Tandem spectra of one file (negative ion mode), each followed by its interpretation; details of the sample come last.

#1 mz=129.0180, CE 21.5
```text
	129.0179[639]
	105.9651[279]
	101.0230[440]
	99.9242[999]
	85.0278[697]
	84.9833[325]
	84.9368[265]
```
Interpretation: Reads as inorganic or metal-containing ion. The spectrum may be mixed. Elutes at 438 s.

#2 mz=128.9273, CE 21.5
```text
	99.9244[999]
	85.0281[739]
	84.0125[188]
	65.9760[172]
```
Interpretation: Reads as inorganic or metal-containing ion. This scan alone may not settle the call. The spectrum may be mixed. Elutes at 435 s.

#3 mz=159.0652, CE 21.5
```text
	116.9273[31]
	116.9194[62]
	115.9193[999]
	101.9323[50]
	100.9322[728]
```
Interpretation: Reads as inorganic or metal-containing ion. The spectrum may be mixed. Elutes at 434 s.

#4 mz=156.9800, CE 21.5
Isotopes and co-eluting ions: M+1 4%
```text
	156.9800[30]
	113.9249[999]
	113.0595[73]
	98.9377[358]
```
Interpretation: Reads as inorganic or metal-containing ion. Elutes at 439 s.

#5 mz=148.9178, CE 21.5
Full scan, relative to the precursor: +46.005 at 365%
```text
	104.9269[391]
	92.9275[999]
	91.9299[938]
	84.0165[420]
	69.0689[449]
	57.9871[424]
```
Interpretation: Reads as inorganic or metal-containing ion. Elutes at 432 s.

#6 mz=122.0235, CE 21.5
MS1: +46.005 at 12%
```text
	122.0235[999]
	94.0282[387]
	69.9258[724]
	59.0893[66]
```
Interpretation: Reads as inorganic or metal-containing ion. This scan alone may not settle the call. Elutes at 432 s.

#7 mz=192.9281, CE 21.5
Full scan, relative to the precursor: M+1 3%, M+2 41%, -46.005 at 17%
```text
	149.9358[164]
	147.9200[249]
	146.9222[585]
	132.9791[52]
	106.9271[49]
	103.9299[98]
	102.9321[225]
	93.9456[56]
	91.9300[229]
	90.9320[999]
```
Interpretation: Reads as inorganic or metal-containing ion. Elutes at 438 s.

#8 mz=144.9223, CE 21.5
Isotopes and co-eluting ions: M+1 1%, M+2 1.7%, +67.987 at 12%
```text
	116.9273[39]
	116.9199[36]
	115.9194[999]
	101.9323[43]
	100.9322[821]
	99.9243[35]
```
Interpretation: Reads as inorganic or metal-containing ion. Elutes at 431 s.

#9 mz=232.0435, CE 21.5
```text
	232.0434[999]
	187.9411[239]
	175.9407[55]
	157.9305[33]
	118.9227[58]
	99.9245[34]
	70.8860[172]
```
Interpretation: Reads as inorganic or metal-containing ion. Elutes at 438 s.

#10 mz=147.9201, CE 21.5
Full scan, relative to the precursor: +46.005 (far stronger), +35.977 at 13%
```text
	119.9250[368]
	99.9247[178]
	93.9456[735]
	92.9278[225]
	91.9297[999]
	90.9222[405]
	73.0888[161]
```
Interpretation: Reads as inorganic or metal-containing ion. Elutes at 433 s.

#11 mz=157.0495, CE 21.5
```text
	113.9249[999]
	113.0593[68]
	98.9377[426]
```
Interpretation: Reads as inorganic or metal-containing ion. The spectrum may be mixed. Elutes at 437 s.

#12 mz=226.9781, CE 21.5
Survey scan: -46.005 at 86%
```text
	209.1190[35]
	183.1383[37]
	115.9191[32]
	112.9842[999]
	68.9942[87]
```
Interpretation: Reads as inorganic or metal-containing ion. This scan alone may not settle the call. Elutes at 435 s.

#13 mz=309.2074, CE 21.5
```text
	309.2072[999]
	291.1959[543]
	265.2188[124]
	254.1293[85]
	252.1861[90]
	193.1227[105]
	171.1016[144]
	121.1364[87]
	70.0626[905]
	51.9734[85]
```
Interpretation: Likely formula C18H30O4 ([M-H]-, ion C18H29O4-). Elutes at 432 s.

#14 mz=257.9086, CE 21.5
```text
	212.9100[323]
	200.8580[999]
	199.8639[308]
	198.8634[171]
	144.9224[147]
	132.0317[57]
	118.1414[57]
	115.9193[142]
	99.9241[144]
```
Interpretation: Reads as inorganic or metal-containing ion. Elutes at 431 s.

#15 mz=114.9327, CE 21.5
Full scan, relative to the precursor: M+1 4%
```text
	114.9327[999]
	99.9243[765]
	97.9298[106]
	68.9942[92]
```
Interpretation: Reads as inorganic or metal-containing ion. This scan alone may not settle the call. Elutes at 441 s.

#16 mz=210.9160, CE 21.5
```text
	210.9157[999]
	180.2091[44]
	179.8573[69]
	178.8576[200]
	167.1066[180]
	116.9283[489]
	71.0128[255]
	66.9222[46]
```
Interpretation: Reads as inorganic or metal-containing ion. Elutes at 434 s.

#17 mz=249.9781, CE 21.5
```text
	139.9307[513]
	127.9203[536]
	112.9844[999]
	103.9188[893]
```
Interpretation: Reads as inorganic or metal-containing ion. Elutes at 440 s.

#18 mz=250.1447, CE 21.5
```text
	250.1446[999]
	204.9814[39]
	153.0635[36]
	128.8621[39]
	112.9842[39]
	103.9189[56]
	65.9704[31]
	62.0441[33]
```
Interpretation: Reads as inorganic or metal-containing ion. This scan alone may not settle the call. Elutes at 432 s.

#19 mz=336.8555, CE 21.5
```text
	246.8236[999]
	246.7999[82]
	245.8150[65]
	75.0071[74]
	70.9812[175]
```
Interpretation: Reads as inorganic or metal-containing ion. Elutes at 434 s.

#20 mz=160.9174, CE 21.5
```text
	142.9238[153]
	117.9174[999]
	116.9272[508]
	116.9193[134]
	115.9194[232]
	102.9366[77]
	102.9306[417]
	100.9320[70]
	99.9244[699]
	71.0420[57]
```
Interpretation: Reads as inorganic or metal-containing ion. The spectrum may be mixed. Elutes at 434 s.

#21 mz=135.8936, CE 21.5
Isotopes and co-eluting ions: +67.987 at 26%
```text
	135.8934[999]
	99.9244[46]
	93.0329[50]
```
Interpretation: Reads as inorganic or metal-containing ion. This scan alone may not settle the call. Elutes at 434 s.

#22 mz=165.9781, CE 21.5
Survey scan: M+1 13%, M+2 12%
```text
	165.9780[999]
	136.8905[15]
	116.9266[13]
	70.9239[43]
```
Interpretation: Reads as inorganic or metal-containing ion. Elutes at 437 s.

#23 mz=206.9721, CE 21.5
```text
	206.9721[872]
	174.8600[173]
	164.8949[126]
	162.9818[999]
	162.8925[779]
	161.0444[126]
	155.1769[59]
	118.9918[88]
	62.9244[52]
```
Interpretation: Reads as inorganic or metal-containing ion. The spectrum may be mixed. Elutes at 431 s.

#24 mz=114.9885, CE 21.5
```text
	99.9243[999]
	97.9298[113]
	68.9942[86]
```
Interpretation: Reads as inorganic or metal-containing ion. This scan alone may not settle the call. The spectrum may be mixed. Elutes at 438 s.

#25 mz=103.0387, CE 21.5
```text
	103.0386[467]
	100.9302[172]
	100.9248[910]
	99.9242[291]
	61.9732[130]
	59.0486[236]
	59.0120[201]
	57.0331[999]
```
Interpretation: Mass differences fit CH2O2 to 57.0331. No confident formula. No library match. The spectrum may be mixed. Elutes at 432 s.

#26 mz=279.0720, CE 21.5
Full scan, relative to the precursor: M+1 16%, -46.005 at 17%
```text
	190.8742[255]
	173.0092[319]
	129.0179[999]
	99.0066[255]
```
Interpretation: Ion formula probably C10H15O9-. This scan alone may not settle the call. Elutes at 432 s.

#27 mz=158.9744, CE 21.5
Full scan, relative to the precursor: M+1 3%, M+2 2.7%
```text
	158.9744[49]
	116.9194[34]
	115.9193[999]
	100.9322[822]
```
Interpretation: Reads as inorganic or metal-containing ion. Elutes at 435 s.

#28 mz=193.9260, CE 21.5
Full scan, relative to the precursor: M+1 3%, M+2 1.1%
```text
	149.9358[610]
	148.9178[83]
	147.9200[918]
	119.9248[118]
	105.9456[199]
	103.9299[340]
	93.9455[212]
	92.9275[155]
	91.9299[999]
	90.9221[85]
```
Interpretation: Reads as inorganic or metal-containing ion. Elutes at 436 s.

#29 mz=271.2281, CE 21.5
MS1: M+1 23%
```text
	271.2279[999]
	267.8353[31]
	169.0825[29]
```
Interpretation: Ion formula probably C16H31O3-. This scan alone may not settle the call. Elutes at 432 s.

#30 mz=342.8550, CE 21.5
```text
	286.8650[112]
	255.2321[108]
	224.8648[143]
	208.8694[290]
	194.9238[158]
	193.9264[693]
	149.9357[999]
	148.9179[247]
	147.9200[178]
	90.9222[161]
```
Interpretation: Reads as inorganic or metal-containing ion. Elutes at 440 s.

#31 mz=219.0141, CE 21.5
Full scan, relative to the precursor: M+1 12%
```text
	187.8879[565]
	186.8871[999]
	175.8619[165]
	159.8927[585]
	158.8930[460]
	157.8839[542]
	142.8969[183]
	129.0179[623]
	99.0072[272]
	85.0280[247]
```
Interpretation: Reads as inorganic or metal-containing ion. Elutes at 440 s.

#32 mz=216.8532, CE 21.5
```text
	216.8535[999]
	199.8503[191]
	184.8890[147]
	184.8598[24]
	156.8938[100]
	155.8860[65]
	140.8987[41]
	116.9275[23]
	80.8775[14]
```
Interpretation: Reads as inorganic or metal-containing ion. Elutes at 438 s.

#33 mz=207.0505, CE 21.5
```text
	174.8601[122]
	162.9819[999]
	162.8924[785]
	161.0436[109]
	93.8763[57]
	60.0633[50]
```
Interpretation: Reads as inorganic or metal-containing ion. The spectrum may be mixed. Elutes at 433 s.

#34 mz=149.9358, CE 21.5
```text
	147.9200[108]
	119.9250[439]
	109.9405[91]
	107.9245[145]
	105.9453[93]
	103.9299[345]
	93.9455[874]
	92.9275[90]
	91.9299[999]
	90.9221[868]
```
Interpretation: Reads as inorganic or metal-containing ion. Elutes at 435 s.

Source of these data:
Sample origin: Solanum lycopersicum
Instrument: Thermo Q Exactive Plus Orbitrap
Preparation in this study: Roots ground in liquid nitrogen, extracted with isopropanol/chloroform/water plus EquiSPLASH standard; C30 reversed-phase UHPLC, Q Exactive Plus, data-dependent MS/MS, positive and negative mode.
This injection: method: C30 reversed phase, negative mode; treatment: hypoxia (48 h waterlogging); material: roots; extract: isopropanol/chloroform/methanol lipid extraction; strain: Moneymaker
Data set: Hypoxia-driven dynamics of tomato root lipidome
